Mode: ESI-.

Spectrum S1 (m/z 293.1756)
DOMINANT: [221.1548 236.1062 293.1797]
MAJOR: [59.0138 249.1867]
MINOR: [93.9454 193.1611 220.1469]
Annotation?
Mass differences fit CO2 to 249.1867. Formula: undetermined. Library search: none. The spectrum may be mixed. Observed at 0.8 min. Energy setting: 30.

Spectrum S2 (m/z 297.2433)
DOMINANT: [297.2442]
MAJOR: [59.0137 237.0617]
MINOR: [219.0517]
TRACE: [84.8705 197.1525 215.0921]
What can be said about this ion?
The ion is C18H33O3-. A better scan would help confirm this. The spectrum may be mixed. Observed at 0.8 min. Energy setting: 30.

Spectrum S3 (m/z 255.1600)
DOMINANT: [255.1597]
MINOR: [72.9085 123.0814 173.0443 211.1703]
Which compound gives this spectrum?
Mass differences fit CO2 to 211.1703. Ion formula probably C14H23O4-. A better scan would help confirm this. The spectrum may be mixed. Observed at 0.8 min. Energy setting: 30.

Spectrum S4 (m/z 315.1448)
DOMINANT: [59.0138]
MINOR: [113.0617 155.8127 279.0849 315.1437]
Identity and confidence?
Main product ions: 113.0617 C6H9O2-, 59.0138 C2H3O2-. Ion formula probably C15H23O7-. The spectrum may be mixed. Observed at 0.8 min. Energy setting: 30.

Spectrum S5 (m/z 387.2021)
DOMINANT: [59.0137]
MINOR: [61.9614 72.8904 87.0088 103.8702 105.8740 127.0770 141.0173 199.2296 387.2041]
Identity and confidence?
Ion formula probably C19H31O8-. A better scan would help confirm this. The spectrum may be mixed. Observed at 0.9 min. Energy setting: 30.

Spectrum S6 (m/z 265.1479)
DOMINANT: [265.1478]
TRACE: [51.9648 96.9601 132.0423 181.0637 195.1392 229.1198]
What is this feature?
Tentatively Dodecyl sulfate, CCCCCCCCCCCCOS(=O)(=O)O or a related isomer (C12H26O4S, [M-H]-). A better scan would help confirm this. Observed at 0.9 min. Energy setting: 30.
Ranked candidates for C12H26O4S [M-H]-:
- Dodecyl sulfate, CCCCCCCCCCCCOS(=O)(=O)O (52%)
- none of these (48%)

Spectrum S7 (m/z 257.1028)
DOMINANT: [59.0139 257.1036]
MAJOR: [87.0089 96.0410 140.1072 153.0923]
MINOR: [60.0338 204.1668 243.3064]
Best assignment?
Ion formula probably C12H17O6-. The spectrum may be mixed. Observed at 0.9 min. Energy setting: 30.
Ranked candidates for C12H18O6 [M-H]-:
- 3,5-diacetyloxy-4-methylcyclohexane-1-carboxylic acid, CC(=O)OC1CC(C(=O)O)CC(OC(C)=O)C1C (7%)
- 2-(2-acetyloxyethyl)cyclohexane-1,4-dicarboxylic acid, CC(=O)OCCC1CC(C(=O)O)CCC1C(=O)O (4%)
- none of these (89%)

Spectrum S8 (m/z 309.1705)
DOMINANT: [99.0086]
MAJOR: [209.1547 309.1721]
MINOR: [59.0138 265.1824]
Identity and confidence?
Ion formula probably C17H25O5-. Observed at 0.9 min. Energy setting: 30.

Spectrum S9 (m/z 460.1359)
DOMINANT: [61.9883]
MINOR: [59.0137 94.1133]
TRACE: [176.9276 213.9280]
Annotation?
Ranked ion formulas (unconfirmed): C21H22N3O9-, score 0.42. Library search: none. Observed at 0.9 min. Energy setting: 30.

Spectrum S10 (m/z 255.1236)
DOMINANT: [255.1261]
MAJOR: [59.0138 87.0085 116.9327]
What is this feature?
C13H19O5-; most likely C13H20O5 as [M-H]-. No structure assigned. The spectrum may be mixed. Observed at 0.9 min. Energy setting: 30.

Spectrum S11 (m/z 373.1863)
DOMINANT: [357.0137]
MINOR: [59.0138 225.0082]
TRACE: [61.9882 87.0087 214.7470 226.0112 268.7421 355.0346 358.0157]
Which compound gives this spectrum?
The ion is C18H29O8-. Another ion of the same compound would help confirm this. Much of the strong signal is not assigned to this ion. The spectrum may be mixed. Observed at 0.9 min. Energy setting: 30.

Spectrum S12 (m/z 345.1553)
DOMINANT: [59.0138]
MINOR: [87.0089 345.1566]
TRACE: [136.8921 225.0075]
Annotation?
Ion formula probably C16H25O8-. The spectrum may be mixed. Observed at 0.9 min. Energy setting: 30.

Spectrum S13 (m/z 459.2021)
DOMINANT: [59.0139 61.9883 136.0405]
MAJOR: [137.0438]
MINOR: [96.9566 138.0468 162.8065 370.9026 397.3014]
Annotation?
Ion formula probably C25H31O8-. A better scan would help confirm this. Much of the strong signal is not assigned to this ion. The spectrum may be mixed. Observed at 0.9 min. Energy setting: 30.

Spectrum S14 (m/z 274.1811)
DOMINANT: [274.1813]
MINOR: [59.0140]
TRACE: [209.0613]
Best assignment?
Ion formula probably C17H24NO2-. A better scan would help confirm this. Observed at 0.9 min. Energy setting: 30.

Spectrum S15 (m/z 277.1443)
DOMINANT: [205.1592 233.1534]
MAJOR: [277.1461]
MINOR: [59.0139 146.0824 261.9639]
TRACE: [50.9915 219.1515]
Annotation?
Ion formula probably C16H21O4-. A better scan would help confirm this. Observed at 0.9 min. Energy setting: 30.
Ranked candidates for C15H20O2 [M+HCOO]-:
- C=C1C(=O)OC2CC3(C)CCCC(=C)C3CC12 (19%)
- none of these (81%)

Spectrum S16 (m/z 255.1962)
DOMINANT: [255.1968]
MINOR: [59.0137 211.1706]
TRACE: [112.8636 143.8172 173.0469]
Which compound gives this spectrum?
The ion is C15H27O3-. The spectrum may be mixed. Observed at 0.9 min. Energy setting: 30.

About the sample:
Species: Caenorhabditis elegans
Mass spectrometer: Thermo Orbitrap ID-X Tribrid
Medium: NGM plates with OP50, 51 mM NaCl
Material: whole worms (day 1 adults)
Method: negative mode lipidomics, C18
Genotype: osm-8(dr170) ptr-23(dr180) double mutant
Time: day 1 adult
Sample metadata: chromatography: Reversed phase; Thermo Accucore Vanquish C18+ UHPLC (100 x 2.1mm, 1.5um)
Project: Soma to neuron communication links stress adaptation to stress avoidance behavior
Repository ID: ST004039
